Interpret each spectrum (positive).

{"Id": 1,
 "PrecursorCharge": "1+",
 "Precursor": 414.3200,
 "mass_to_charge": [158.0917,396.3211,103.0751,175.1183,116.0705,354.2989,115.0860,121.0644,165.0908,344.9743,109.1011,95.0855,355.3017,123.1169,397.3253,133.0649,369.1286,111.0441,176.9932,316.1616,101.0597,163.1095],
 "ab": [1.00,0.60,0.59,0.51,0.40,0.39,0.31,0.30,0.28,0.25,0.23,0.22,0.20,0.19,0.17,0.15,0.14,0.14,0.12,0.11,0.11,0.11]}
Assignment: The ion is C23H44NO5+. This scan alone may not settle the call. Eluted at 18.0 min.

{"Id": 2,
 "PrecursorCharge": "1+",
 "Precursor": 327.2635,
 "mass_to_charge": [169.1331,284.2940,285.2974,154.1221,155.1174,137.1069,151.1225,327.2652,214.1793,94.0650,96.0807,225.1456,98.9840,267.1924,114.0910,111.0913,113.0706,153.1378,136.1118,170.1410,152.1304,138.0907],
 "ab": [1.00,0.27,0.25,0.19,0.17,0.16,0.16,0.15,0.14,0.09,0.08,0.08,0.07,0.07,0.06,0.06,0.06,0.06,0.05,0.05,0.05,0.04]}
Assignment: By mass alone: 169.1331 C9H17N2O+, 155.1174 C8H15N2O+, 154.1221 C9H16NO+, 153.1378 C9H17N2+, 151.1225 C9H15N2+, 137.1069 C8H13N2+, 136.1118 C9H14N+, 114.0910 C6H12NO+, 113.0706 C5H9N2O+, 111.0913 C6H11N2+, 96.0807 C6H10N+, 94.0650 C6H8N+. Eluted at 17.7 min.

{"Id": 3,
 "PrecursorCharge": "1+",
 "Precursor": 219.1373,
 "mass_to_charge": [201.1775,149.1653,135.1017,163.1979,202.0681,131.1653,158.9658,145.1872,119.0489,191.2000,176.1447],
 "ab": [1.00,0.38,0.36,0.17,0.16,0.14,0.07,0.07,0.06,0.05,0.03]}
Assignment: The ion is C14H19O2+. This scan alone may not settle the call. Some main peaks are unassigned, so the spectrum may be mixed. Eluted at 17.8 min.

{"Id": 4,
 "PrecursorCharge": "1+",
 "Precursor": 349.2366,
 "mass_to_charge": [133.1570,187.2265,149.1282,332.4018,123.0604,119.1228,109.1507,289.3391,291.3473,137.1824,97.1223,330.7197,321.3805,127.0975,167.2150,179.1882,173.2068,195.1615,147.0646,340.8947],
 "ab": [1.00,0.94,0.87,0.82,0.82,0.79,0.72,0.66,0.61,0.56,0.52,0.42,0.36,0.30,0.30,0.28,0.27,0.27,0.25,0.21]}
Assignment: Best ion formula, uncertain: C21H33O4+. This scan alone may not settle the call. Some main peaks are unassigned, so the spectrum may be mixed. Eluted at 17.3 min.

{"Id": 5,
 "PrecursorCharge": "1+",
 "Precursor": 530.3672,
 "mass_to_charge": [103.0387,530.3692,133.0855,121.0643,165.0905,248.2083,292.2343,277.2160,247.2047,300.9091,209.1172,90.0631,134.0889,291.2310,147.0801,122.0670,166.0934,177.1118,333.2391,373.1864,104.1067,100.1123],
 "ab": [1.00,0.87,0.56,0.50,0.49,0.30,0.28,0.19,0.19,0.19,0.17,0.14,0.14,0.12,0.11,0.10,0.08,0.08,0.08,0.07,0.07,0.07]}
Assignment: By mass alone: 133.0855 C6H13O3+, 121.0643 C8H9O+, 104.1067 C5H14NO+, 103.0387 C4H7O3+, 100.1123 C6H14N+. Often a marker: 133.0855 (polyethylene glycol unit); isomers are possible. Eluted at 17.4 min.

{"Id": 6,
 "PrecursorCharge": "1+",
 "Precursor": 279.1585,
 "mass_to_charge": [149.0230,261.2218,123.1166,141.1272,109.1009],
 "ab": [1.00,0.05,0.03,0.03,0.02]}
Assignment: [M+H]+ of C16H22O4; a weak lead is Dibutyl phthalate, CCCCOC(=O)c1ccccc1C(=O)OCCCC or something close to it. Eluted at 18.3 min.
Ranked candidates for C16H22O4 [M+H]+: Dibutyl phthalate, CCCCOC(=O)c1ccccc1C(=O)OCCCC: 51%; Diisobutyl phthalate, CC(C)COC(=O)c1ccccc1C(=O)OCC(C)C: 7%; MEHP, CCCCC(CC)COC(=O)c1ccccc1C(=O)O: 5%; not listed: 37%
Fragment ions: 149.0230 C8H5O3+

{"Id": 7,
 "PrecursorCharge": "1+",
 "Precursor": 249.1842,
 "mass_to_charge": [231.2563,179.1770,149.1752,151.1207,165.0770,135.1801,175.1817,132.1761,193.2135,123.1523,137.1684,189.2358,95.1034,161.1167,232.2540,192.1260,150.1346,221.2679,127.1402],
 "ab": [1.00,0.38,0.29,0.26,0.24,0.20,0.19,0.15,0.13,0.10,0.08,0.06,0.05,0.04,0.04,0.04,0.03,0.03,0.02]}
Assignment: The ion is C16H25O2+. This scan alone may not settle the call. Some main peaks are unassigned, so the spectrum may be mixed. Eluted at 18.0 min.

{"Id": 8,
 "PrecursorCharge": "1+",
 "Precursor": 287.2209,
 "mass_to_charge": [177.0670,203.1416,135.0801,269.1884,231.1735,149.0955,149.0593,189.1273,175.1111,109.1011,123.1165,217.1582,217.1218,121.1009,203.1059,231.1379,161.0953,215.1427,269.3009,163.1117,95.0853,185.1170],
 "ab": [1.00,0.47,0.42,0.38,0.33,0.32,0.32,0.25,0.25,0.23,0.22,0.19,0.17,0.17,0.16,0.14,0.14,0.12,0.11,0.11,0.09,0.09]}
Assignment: By mass alone: 123.1165 C9H15+, 109.1011 C8H13+, 95.0853 C7H11+. Eluted at 18.5 min.

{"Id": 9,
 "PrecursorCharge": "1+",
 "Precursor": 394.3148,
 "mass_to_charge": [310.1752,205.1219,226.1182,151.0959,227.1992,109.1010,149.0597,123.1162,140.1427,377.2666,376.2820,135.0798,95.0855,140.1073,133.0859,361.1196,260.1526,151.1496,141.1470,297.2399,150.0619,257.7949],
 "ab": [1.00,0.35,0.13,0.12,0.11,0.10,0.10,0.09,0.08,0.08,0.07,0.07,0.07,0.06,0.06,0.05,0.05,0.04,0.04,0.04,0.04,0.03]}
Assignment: By mass alone: 140.1427 C9H18N+, 140.1073 C8H14NO+, 133.0859 C6H13O3+, 123.1162 C9H15+, 109.1010 C8H13+, 95.0855 C7H11+. Eluted at 17.4 min.

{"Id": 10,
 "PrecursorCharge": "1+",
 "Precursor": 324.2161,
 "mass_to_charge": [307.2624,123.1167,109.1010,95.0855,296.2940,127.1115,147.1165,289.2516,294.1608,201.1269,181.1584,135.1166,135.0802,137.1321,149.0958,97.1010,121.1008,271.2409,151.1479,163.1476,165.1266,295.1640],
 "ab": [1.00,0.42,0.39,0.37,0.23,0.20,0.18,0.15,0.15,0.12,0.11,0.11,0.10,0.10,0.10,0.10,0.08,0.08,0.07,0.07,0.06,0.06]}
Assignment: Best ion formula, uncertain: C18H30NO4+. Eluted at 17.9 min.
Fragment ions: 95.0855 C7H11+; 97.1010 C7H13+; 109.1010 C8H13+; 121.1008 C9H13+; 123.1167 C9H15+; 127.1115 C8H15O+; 135.0802 C9H11O+; 135.1166 C10H15+; 137.1321 C10H17+; 147.1165 C11H15+; 149.0958 C10H13O+; 151.1479 C11H19+; 163.1476 C12H19+; 165.1266 C11H17O+; 181.1584 C12H21O+

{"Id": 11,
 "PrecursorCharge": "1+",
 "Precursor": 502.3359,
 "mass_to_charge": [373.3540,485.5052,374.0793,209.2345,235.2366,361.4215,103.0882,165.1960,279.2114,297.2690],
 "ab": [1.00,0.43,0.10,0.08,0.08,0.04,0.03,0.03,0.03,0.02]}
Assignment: The ion is C26H48NO8+. This scan alone may not settle the call. Eluted at 17.3 min.

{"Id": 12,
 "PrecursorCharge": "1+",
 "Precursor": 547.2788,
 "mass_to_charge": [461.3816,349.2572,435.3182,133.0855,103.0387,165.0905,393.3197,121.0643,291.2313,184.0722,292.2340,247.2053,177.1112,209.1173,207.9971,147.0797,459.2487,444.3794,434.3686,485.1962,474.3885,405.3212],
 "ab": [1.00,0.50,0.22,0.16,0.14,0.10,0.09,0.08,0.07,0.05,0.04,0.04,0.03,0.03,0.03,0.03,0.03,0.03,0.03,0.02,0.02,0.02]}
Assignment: By mass alone: 133.0855 C6H13O3+, 103.0387 C4H7O3+. Often a marker: 133.0855 (polyethylene glycol unit); isomers are possible. Eluted at 17.9 min.

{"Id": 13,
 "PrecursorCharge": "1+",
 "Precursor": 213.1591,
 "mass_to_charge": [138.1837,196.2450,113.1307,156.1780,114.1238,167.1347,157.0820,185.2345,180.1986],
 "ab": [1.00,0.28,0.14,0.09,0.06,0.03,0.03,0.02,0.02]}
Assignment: The ion is C11H21N2O2+. This scan alone may not settle the call. Some main peaks are unassigned, so the spectrum may be mixed. Eluted at 17.6 min.

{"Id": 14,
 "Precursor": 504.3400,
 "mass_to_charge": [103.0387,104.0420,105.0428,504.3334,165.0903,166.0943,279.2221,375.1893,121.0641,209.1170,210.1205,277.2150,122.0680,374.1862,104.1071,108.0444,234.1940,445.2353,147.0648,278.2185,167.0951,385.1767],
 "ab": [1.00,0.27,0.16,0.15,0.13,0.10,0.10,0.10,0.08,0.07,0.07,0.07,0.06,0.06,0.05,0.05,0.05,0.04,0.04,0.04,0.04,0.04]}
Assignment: By mass alone: 108.0444 C6H6NO+, 104.1071 C5H14NO+, 103.0387 C4H7O3+. Eluted at 17.3 min.

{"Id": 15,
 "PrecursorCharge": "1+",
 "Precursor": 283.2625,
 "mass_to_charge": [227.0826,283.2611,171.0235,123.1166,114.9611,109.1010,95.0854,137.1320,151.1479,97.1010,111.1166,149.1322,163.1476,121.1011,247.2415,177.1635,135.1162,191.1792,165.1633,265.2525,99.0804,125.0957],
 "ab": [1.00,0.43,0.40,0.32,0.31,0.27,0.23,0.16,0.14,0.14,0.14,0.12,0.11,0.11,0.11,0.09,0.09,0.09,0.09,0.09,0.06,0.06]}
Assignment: C18H35O2+; most likely C18H34O2 as [M+H]+. No structure assigned. Eluted at 17.1 min.

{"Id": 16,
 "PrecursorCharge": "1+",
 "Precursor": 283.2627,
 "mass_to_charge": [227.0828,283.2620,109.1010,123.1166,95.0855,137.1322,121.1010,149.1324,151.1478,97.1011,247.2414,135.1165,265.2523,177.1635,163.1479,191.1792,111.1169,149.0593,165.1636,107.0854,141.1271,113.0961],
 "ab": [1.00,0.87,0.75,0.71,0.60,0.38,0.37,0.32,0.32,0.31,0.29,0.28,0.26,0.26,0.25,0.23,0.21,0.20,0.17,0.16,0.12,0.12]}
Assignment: C18H35O2+; most likely C18H34O2 as [M+H]+. No structure assigned. Eluted at 18.2 min.
Fragment ions: 95.0855 C7H11+; 97.1011 C7H13+; 107.0854 C8H11+; 109.1010 C8H13+; 111.1169 C8H15+; 113.0961 C7H13O+; 121.1010 C9H13+; 123.1166 C9H15+; 135.1165 C10H15+; 137.1322 C10H17+; 141.1271 C9H17O+; 149.1324 C11H17+; 151.1478 C11H19+; 165.1636 C12H21+; 247.2414 C18H31+; 265.2523 C18H33O+; 283.2620 C18H35O2+ precursor

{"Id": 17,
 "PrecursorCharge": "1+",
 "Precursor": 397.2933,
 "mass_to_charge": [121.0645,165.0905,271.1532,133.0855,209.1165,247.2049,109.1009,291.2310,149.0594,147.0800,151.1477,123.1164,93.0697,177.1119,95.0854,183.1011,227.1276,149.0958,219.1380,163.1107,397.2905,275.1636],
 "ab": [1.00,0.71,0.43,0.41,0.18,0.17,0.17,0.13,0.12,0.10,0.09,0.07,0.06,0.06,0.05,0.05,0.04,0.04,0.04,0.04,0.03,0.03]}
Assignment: [M+H]+ of C23H40O5; a weak lead is nonoxynol 4, CCCCCCCCCc1ccc(OCCOCCOCCOCCO)cc1 or something close to it. Eluted at 18.4 min.
Ranked candidates for C23H40O5 [M+H]+: nonoxynol 4, CCCCCCCCCc1ccc(OCCOCCOCCOCCO)cc1: 9%; CCCCCCC(C)(C)c1ccc(OCCOCCOCCOCCO)cc1: 6%; not listed: 85%
Fragment ions: 93.0697 C7H9+; 95.0854 C7H11+; 109.1009 C8H13+; 121.0645 C8H9O+; 123.1164 C9H15+; 147.0800 C10H11O+; 149.0594 C9H9O2+; 149.0958 C10H13O+; 151.1477 C11H19+; 165.0905 C10H13O2+; 183.1011 C10H15O3+; 209.1165 C12H17O3+; 227.1276 C12H19O4+; 247.2049 C17H27O+; 271.1532 C14H23O5+; 291.2310 C19H31O2+; 397.2905 C23H41O5+ precursor

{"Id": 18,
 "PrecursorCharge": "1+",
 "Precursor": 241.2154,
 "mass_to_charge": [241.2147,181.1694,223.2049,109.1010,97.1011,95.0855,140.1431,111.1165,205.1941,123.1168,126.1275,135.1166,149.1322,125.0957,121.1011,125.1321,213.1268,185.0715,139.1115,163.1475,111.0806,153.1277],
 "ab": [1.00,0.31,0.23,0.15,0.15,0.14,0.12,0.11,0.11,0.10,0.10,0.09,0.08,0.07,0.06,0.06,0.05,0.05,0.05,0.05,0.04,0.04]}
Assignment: C15H29O2+; most likely C15H28O2 as [M+H]+. No structure assigned. Eluted at 18.0 min.
Fragment ions: 95.0855 C7H11+; 97.1011 C7H13+; 109.1010 C8H13+; 111.0806 C7H11O+; 111.1165 C8H15+; 121.1011 C9H13+; 123.1168 C9H15+; 125.0957 C8H13O+; 125.1321 C9H17+; 139.1115 C9H15O+; 153.1277 C10H17O+; 163.1475 C12H19+; 205.1941 C15H25+; 223.2049 C15H27O+; 241.2147 C15H29O2+ precursor

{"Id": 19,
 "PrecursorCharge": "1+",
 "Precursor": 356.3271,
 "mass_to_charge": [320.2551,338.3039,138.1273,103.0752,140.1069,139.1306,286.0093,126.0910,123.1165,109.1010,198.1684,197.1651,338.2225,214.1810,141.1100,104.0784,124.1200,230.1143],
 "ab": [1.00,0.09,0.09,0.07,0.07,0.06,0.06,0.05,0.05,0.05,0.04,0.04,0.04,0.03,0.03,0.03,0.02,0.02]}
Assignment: By mass alone: 140.1069 C8H14NO+, 138.1273 C9H16N+, 126.0910 C7H12NO+, 123.1165 C9H15+, 103.0752 C5H11O2+. Eluted at 17.1 min.

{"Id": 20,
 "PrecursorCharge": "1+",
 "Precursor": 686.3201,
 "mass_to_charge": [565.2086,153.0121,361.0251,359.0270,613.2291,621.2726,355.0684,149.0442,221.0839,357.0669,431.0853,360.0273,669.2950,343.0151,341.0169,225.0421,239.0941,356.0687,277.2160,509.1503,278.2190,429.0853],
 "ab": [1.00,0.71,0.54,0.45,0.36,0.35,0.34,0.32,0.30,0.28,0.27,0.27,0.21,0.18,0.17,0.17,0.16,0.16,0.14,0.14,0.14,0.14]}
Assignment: Losses from the precursor: NH3 to 669.2950. By mass alone: 149.0442 C5H9O5+. Eluted at 17.6 min.

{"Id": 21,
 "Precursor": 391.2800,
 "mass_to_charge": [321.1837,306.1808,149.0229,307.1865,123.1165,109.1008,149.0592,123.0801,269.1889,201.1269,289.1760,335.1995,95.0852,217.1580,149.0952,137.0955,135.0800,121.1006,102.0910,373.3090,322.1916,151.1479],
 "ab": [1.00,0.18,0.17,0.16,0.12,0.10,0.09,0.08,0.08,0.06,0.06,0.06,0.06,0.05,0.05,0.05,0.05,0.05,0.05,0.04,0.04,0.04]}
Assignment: By mass alone: 123.1165 C9H15+, 123.0801 C8H11O+, 109.1008 C8H13+, 95.0852 C7H11+. Eluted at 17.3 min.

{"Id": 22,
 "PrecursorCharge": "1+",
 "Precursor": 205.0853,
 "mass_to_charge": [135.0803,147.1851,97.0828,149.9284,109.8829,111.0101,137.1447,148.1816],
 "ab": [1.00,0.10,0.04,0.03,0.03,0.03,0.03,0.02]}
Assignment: Best ion formula, uncertain: C12H13O3+. Eluted at 17.8 min.
Ranked candidates for C12H12O3 [M+H]+: ethenyl (2-prop-1-en-2-ylphenyl) carbonate, C=COC(=O)Oc1ccccc1C(=C)C: 11%; not listed: 89%
Fragment ions: 135.0803 C9H11O+

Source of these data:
Source: Homo sapiens
Instrument: LTQ Orbitrap Velos
Study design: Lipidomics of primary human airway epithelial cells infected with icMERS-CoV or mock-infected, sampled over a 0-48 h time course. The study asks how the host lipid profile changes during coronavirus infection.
Sample metadata: treatment: icMERS-CoV infection; time: 36 h; material: primary human airway epithelial cells; method: lipidomics LC-MS/MS positive mode, HSS T3 column, LTQ Orbitrap Velos
Data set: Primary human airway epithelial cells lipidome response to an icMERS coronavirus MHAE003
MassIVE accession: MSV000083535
